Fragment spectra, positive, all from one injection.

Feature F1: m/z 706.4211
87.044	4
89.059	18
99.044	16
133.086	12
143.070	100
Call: C31H64NO16+; most likely C31H60O16 as [M+NH4]+. No structure assigned. Estimated probability 0.78. tR 543 s.
Possible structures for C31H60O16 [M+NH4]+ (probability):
  C=CC(=O)OCCOCCOCCOCCOCCOCCOCCOCCOCCOCCOCCOCCOCCOCCO 15%
  CC(=O)CCC(=O)OCCOCCOCCOCCOCCOCCOCCOCCOCCOCCOCCOCCOCCO (in silico) 8%
  none of these 77%
Assigned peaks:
  89.059 = C4H9O2+
  99.044 = C5H7O2+
  133.086 = C6H13O3+
  143.070 = C7H11O3+

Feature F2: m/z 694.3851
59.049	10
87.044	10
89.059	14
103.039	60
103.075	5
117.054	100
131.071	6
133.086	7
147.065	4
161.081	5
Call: Tentatively COC(=O)COCCOCCOCCOCCOCCOCCOCCOCCOCCOCCOCCOCCOCC(=O)O (C29H56O17, [M+NH4]+). Class: Carboxylic acids and derivatives. Estimated probability 0.61. tR 531 s.
Possible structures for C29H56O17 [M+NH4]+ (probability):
  COC(=O)COCCOCCOCCOCCOCCOCCOCCOCCOCCOCCOCCOCCOCC(=O)O 61%
  none of these 39%
Assigned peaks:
  59.049 = C3H7O+
  87.044 = C4H7O2+
  89.059 = C4H9O2+
  103.039 = C4H7O3+
  103.075 = C5H11O2+
  117.054 = C5H9O3+
  131.071 = C6H11O3+
  133.086 = C6H13O3+
  161.081 = C7H13O4+

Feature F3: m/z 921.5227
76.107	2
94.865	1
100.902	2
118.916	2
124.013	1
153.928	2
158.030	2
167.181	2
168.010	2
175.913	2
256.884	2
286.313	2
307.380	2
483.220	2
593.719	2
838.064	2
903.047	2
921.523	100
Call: Tentative composition C40H82NaO21+. Another ion of the same compound would help confirm this. tR 534 s.

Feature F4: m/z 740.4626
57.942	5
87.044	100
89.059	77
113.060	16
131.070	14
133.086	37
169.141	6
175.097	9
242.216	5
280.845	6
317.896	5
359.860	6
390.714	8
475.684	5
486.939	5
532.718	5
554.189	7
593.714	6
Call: Tentatively HO-PEG16-OH, OCCOCCOCCOCCOCCOCCOCCOCCOCCOCCOCCOCCOCCOCCOCCOCCO (C32H66O17, [M+NH4]+). Estimated probability 0.58. tR 544 s.
Possible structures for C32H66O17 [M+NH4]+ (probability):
  HO-PEG16-OH, OCCOCCOCCOCCOCCOCCOCCOCCOCCOCCOCCOCCOCCOCCOCCOCCO 58%
  CCOC(O)COCCOCCOCCOCCOCCOCCOCCOCCOCCOCCOCCOCCOCCOCCO 5%
  none of these 37%
Assigned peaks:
  87.044 = C4H7O2+
  89.059 = C4H9O2+
  113.060 = C6H9O2+
  131.070 = C6H11O3+
  133.086 = C6H13O3+

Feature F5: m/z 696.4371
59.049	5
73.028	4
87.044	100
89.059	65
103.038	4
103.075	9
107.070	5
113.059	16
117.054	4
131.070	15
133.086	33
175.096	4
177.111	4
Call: Tentatively HO-PEG15-OH, OCCOCCOCCOCCOCCOCCOCCOCCOCCOCCOCCOCCOCCOCCOCCO (C30H62O16, [M+NH4]+). Estimated probability 0.53. tR 529 s.
Possible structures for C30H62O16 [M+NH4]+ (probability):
  HO-PEG15-OH, OCCOCCOCCOCCOCCOCCOCCOCCOCCOCCOCCOCCOCCOCCOCCO 53%
  COC(COCCOCCOCCOCCOCCOCCOCCOCCOCCOCCOCCOCCOCCO)OC (in silico) 3%
  none of these 44%
Assigned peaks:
  59.049 = C3H7O+
  87.044 = C4H7O2+
  89.059 = C4H9O2+
  103.075 = C5H11O2+
  107.070 = C4H11O3+
  113.059 = C6H9O2+
  117.054 = C5H9O3+
  131.070 = C6H11O3+
  133.086 = C6H13O3+
  175.096 = C8H15O4+

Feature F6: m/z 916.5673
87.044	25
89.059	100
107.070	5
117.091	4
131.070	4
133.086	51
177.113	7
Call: Likely OCCOCCOCCOCCOCCOCCOCCOCCOCCOCCOCCOCCOCCOCCOCCOCCOCCOCCOCCOCCO (C40H82O21, [M+NH4]+). Class: Organooxygen compounds. Estimated probability 0.77. tR 533 s.
Possible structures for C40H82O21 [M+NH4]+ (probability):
  OCCOCCOCCOCCOCCOCCOCCOCCOCCOCCOCCOCCOCCOCCOCCOCCOCCOCCOCCOCCO 77%
  none of these 23%
Assigned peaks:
  87.044 = C4H7O2+
  89.059 = C4H9O2+ (piece *CCOCCO)
  107.070 = C4H11O3+ (piece *OCCOCCO)
  131.070 = C6H11O3+
  133.086 = C6H13O3+ (piece *CCOCCOCCO)

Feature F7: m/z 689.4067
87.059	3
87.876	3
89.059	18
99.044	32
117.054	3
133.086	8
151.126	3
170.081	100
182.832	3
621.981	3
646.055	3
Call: Tentative composition C30H61N2O15+. Another ion of the same compound would help confirm this. Estimated probability 0.55. tR 544 s.
Assigned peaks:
  89.059 = C4H9O2+
  99.044 = C5H7O2+
  133.086 = C6H13O3+
  170.081 = C8H12NO3+

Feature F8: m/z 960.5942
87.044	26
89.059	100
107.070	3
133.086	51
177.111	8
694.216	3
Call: Likely OCCOCCOCCOCCOCCOCCOCCOCCOCCOCCOCCOCCOCCOCCOCCOCCOCCOCCOCCOCCOCCO (C42H86O22, [M+NH4]+). Class: Organooxygen compounds. Estimated probability 0.76. tR 545 s.
Possible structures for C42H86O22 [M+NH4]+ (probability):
  OCCOCCOCCOCCOCCOCCOCCOCCOCCOCCOCCOCCOCCOCCOCCOCCOCCOCCOCCOCCOCCO 76%
  none of these 24%
Assigned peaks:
  87.044 = C4H7O2+
  89.059 = C4H9O2+ (piece *CCOCCO)
  133.086 = C6H13O3+ (piece *CCOCCOCCO)
  177.111 = C8H17O4+ (piece *CCOCCOCCOCCO)

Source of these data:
Source given for the study: environmental samples
Mass spectrometer: Q Exactive
Preparation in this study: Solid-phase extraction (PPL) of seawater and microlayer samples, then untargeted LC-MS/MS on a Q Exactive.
Extract: solid-phase extraction (PPL)
Material: sea surface microlayer
Setting: seaspray mesocosm
Title: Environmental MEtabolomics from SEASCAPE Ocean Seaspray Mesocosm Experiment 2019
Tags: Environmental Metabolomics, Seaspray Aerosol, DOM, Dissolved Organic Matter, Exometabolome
